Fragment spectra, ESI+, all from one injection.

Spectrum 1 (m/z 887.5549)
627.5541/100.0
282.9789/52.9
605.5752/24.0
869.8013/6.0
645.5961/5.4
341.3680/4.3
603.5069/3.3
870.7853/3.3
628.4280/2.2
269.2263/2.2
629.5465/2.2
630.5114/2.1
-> Ion formula probably C47H84O13P+. This scan alone may not settle the call. It comes off at 63.4 min.

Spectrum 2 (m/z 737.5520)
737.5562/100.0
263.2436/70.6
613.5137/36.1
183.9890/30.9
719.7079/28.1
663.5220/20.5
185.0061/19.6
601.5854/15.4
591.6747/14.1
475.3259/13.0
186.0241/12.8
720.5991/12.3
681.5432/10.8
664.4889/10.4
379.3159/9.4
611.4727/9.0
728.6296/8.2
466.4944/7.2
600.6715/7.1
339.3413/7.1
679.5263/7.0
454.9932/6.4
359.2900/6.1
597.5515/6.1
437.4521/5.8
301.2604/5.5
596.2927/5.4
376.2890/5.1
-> Ion formula probably C42H78N2O6P+. This scan alone may not settle the call. It comes off at 63.4 min.

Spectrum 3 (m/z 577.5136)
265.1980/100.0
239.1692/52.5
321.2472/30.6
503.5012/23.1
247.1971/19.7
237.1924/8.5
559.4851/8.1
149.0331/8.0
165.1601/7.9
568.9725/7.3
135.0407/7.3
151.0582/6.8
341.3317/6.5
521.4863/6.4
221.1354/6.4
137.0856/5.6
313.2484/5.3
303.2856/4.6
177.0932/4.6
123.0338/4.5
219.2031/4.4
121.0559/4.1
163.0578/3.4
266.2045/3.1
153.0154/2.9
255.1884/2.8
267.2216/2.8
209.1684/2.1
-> Ion formula probably C37H69O4+. This scan alone may not settle the call. It comes off at 63.6 min.

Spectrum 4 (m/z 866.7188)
521.4542/100.0 C33H61O4+
849.7183/27.4
595.4825/10.6
621.5212/10.5 C42H69O3+
807.6652/6.6
311.2062/6.5
522.0977/4.1
593.5020/4.0
293.1875/3.6
661.5236/3.4
649.5345/3.0
567.4385/2.8
623.5815/2.2
-> Ion formula probably C55H96NO6+. It comes off at 63.7 min.

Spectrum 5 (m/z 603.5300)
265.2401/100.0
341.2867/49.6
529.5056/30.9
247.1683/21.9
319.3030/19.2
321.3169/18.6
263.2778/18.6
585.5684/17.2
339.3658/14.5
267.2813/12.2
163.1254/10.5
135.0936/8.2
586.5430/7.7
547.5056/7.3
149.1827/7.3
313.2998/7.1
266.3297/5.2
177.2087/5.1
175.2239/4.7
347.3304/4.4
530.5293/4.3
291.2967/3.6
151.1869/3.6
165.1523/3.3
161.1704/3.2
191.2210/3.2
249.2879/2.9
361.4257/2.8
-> Ion formula probably C39H71O4+. It comes off at 63.8 min.

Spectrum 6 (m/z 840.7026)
495.4515/100.0 C35H59O+
655.5914/46.0
823.7626/19.9
781.6598/13.4
595.5146/10.9
567.5048/9.9
623.5402/7.9
780.6914/7.0
311.2137/6.9
677.6298/5.3
293.1768/4.1
805.7493/3.5
823.0301/3.1
782.6934/2.8
654.5921/2.3
-> Ion formula probably C53H94NO6+. It comes off at 63.9 min.

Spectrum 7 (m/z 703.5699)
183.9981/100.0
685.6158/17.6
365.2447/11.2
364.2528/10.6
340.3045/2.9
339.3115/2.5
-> Formula candidates: C39H80N2O6P+ (score 0.40, explains 71%). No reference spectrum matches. It comes off at 63.3 min.

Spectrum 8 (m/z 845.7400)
184.0113/100.0
660.6541/22.9 C48H84+•
827.6808/21.7
828.7520/8.8
507.2733/8.1
704.7759/8.0
184.9703/5.5
787.5230/5.4
585.6287/5.2 C42H81+
719.6115/4.9
731.6241/4.6 C43H88O6P+
236.0181/4.0
786.5886/3.2
659.6194/3.1
517.4481/3.1
505.2877/3.0
589.5035/3.0
459.2702/2.9
705.6266/2.7
548.5440/2.5
730.4442/2.5
574.5560/2.4
547.6385/2.4
593.3644/2.3
506.3000/2.2
563.4535/2.1
-> A weak lead: PE-Cer 47:0;O2, C49H101N2O6P, [M+H]+. It comes off at 63.8 min.

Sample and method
Organism: Homo sapiens
Instrument: LTQ Orbitrap Velos
Preparation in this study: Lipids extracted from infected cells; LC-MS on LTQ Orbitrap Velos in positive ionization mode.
Dose: MOI 5
Method: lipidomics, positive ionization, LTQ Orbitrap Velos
Material: cells
Time: 12 h post-infection
Treatment: mock infection
Strain: 2B4
Data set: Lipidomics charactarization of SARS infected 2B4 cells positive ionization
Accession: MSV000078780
